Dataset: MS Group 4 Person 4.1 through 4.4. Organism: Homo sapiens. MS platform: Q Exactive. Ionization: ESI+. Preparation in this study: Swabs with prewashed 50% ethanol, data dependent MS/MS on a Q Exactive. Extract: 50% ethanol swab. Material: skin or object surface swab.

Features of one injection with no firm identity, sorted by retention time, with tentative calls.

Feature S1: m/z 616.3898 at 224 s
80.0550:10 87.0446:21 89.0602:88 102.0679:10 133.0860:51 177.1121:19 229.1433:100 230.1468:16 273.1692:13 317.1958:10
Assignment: Ion formula probably C28H58NO13+.
Fragment ions: 87.0446 = C4H7O2+ | 89.0602 = C4H9O2+ | 229.1433 = C12H21O4+ | 273.1692 = C14H25O5+ | 317.1958 = C16H29O6+

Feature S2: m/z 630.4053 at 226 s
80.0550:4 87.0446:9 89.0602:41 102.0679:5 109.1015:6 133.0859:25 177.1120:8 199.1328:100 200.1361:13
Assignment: Ion formula probably C29H60NO13+.
Fragment ions: 87.0446 = C4H7O2+ | 89.0602 = C4H9O2+ | 109.1015 = C8H13+ | 199.1328 = C11H19O3+

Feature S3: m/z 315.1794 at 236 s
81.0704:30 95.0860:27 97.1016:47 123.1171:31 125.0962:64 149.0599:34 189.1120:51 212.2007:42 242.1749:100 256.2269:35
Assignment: Ion C16H27O6+, likely [M+H]+ of C16H26O6; structure open.
Fragment ions: 81.0704 = C6H9+ | 95.0860 = C7H11+ | 97.1016 = C7H13+ | 123.1171 = C9H15+ | 125.0962 = C8H13O+ | 149.0599 = C9H9O2+ | 189.1120 = C9H17O4+

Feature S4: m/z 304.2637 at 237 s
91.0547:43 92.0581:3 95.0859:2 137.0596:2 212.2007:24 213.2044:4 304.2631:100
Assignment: Ion C20H34NO+, likely [M]+ of C20H34NO; structure open.
Fragment ions: 91.0547 = C7H7+ | 95.0859 = C7H11+ | 212.2007 = C13H26NO+ | 304.2631 = C20H34NO+ precursor
Candidates for C20H34NO [M]+, with the chance of each: CC(=O)CCCCCCCCC[N+](C)(C)Cc1ccccc1 (in silico): 0.22 | other: 0.78

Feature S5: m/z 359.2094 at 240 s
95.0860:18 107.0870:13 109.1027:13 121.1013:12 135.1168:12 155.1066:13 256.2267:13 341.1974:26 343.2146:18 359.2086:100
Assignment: Small ions: 135.1168 C10H15+, 121.1013 C9H13+, 95.0860 C7H11+.

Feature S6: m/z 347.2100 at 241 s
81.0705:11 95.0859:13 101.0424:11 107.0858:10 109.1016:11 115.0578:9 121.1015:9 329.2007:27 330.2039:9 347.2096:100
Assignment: Ranked ion formulas (unconfirmed): C15H31N4O3S+ (score 0.49, explains 82%). Neutral losses: H2O to 329.2007. Small ions: 121.1015 C9H13+, 109.1016 C8H13+, 107.0858 C8H11+, 95.0859 C7H11+, 81.0705 C6H9+.

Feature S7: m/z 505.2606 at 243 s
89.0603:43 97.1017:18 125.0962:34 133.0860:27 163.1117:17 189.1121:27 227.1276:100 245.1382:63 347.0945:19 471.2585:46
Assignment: Ranked ion formulas (unconfirmed): C28H41O6S+ (score 0.09, explains 92%). Small ions: 125.0962 C8H13O+, 97.1017 C7H13+, 89.0603 C4H9O2+.

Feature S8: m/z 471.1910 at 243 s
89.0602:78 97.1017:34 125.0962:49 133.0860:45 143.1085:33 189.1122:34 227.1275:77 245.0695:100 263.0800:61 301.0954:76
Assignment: Small ions: 97.1017 C7H13+, 89.0602 C4H9O2+.

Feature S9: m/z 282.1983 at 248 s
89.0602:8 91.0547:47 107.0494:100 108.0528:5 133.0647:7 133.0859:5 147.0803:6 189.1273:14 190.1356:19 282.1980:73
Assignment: Small ions: 91.0547 C7H7+.

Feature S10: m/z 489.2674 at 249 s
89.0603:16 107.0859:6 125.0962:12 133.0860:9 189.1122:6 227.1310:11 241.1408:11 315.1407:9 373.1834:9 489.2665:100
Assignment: Ion C22H42NaO10+, likely [M+Na]+ of C22H42O10; structure open. This ion alone may not settle the call.
Fragment ions: 89.0603 = C4H9O2+ | 107.0859 = C8H11+ | 125.0962 = C8H13O+ | 189.1122 = C9H17O4+ | 241.1408 = C11H22NaO4+ | 315.1407 = C13H24NaO7+ | 373.1834 = C16H30NaO8+ | 489.2665 = C22H42NaO10+ precursor

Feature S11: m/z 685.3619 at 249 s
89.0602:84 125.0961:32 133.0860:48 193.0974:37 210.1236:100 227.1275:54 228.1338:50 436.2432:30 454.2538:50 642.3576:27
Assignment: Neutral losses: HNCO to 642.3576. Small ions: 89.0602 C4H9O2+.

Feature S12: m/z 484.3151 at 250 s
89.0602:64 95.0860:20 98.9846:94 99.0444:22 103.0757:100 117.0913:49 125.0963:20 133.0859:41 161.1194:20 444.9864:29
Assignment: Small ions: 125.0963 C8H13O+, 117.0913 C6H13O2+, 103.0757 C5H11O2+, 99.0444 C5H7O2+, 95.0860 C7H11+, 89.0602 C4H9O2+.

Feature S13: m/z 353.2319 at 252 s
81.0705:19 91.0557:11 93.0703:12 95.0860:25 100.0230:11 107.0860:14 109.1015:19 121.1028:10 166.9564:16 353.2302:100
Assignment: Ranked ion formulas (unconfirmed): C20H33O5+ (score 0.18, explains 40%). Small ions: 109.1015 C8H13+, 107.0860 C8H11+, 95.0860 C7H11+, 93.0703 C7H9+, 81.0705 C6H9+.

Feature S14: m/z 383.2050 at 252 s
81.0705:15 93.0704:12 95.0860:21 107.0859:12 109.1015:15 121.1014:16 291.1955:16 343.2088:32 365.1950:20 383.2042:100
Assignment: Neutral losses: H2O to 365.1950. Small ions: 121.1014 C9H13+, 109.1015 C8H13+, 107.0859 C8H11+, 95.0860 C7H11+, 93.0704 C7H9+, 81.0705 C6H9+.

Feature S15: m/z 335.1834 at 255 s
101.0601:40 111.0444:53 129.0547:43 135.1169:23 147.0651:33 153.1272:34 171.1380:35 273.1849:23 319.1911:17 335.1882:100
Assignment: Ranked ion formulas (unconfirmed): C19H27O5+ (score 0.33, explains 96%). Small ions: 135.1169 C10H15+, 111.0444 C6H7O2+, 101.0601 C5H9O2+.
